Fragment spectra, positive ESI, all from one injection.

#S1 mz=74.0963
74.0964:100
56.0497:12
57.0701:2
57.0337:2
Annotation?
Ion formula probably C4H12N+. tR 4.4 min.

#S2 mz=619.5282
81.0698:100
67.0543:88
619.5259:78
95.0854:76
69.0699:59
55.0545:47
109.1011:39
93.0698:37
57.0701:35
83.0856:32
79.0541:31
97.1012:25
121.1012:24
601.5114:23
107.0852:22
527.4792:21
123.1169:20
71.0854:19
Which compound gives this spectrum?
C39H71O5+; most likely C39H70O5 as [M+H]+. No structure assigned. (p = 0.81). tR 4.5 min.

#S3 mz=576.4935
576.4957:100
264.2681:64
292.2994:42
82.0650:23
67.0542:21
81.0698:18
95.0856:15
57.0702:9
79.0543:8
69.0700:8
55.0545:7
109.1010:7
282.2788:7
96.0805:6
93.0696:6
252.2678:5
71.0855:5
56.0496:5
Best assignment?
Likely the lipid Cer 34:1;O3 (C34H67NO4, [M+Na]+). This ion alone may not settle the call. (p = 0.76). tR 4.5 min.

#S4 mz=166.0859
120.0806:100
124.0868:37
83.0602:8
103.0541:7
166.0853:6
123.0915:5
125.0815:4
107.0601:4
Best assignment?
[M+H]+ of C9H11NO2, probably Phenylalanine, NC(Cc1ccccc1)C(=O)O. Class: Carboxylic acids and derivatives. (p = 0.88). tR 4.5 min.
Candidates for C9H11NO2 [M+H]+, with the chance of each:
- Phenylalanine, NC(Cc1ccccc1)C(=O)O, p=0.88
- something else, p=0.12

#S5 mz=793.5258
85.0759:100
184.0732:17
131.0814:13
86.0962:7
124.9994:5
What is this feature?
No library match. Formula: undetermined. By mass alone: 131.0814 C5H11N2O2+, 86.0962 C5H12N+, 85.0759 C4H9N2+. tR 4.6 min.

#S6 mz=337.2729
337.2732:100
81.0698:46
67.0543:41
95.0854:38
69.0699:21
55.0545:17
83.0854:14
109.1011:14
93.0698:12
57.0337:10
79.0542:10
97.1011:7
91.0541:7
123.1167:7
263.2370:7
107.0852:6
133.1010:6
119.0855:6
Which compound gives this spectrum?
Likely the lipid MG 18:2 (C21H38O4, [M+H-H2O]+). (p = 0.70). tR 4.4 min.

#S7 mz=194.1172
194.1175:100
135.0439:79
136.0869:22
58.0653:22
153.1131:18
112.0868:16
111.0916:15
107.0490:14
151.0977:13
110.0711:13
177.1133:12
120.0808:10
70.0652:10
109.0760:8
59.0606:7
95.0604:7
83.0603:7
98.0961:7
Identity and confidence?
C11H16NO2+; most likely C11H15NO2 as [M+H]+. No structure assigned. (p = 0.79). tR 4.4 min.

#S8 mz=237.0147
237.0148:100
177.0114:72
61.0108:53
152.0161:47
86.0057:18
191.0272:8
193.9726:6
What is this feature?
[M+H]+ of C10H8N2OS2; best candidate, uncertain: 2-(4,5-dihydro-1,3-thiazol-2-yl)-1,3-benzothiazol-6-ol, Oc1ccc2nc(C3=NCCS3)sc2c1. Class: Benzothiazoles. (p = 0.54). tR 4.4 min.
Candidates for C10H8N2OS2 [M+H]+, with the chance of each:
- 2-(4,5-dihydro-1,3-thiazol-2-yl)-1,3-benzothiazol-6-ol, Oc1ccc2nc(C3=NCCS3)sc2c1, p=0.54
- something else, p=0.46

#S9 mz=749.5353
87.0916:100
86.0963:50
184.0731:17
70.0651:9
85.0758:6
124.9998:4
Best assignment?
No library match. Formula: undetermined. By mass alone: 87.0916 C4H11N2+, 86.0963 C5H12N+, 70.0651 C4H8N+. tR 4.6 min.

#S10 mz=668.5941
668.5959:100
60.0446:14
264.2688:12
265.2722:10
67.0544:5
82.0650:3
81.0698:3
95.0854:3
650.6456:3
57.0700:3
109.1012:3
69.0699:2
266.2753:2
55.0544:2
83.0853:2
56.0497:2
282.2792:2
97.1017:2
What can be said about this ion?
C42H79NNaO3+; most likely C42H79NO3 as [M+Na]+. No structure assigned. (p = 0.73). tR 4.6 min.

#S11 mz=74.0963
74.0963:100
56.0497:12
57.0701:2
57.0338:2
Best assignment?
Ion formula probably C4H12N+. tR 4.5 min.

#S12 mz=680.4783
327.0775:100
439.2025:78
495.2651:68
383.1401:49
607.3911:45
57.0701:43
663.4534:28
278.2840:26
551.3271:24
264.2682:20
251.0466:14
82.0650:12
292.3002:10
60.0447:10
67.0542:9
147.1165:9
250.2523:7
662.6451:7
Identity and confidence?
Ion formula probably C42H67NO4P+. (p = 0.73). tR 4.6 min.

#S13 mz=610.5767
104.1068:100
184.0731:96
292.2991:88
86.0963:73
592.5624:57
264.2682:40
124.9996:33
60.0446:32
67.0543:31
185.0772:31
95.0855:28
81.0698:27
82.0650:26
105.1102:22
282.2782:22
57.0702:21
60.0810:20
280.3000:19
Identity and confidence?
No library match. Formula: undetermined. By mass alone: 104.1068 C5H14NO+, 86.0963 C5H12N+, 60.0446 C2H6NO+. tR 4.4 min.

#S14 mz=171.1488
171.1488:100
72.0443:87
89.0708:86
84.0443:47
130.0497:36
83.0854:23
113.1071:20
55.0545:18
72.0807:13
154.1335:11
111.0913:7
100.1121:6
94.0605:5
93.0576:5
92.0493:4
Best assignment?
C9H19N2O+; most likely C9H18N2O as [M+H]+. No structure assigned. (p = 0.80). tR 4.5 min.

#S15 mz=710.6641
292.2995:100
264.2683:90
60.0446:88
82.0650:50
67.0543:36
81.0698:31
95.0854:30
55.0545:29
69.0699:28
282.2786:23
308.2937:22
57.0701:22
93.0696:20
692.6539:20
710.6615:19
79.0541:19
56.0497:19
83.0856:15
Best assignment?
Tentatively the lipid Cer 44:1;O4 (C44H87NO5, [M+H]+). (p = 0.71). tR 4.5 min.

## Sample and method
Organism: Mus musculus
Mass spectrometer: Q Exactive
Preparation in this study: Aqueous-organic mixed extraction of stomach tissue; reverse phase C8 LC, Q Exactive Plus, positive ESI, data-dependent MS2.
Stomach position: middle
Method: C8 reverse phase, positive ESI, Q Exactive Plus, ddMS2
Material: stomach tissue
Health: uninfected
Time: 89 days
Dataset: Mice GIMap Stomach Positive
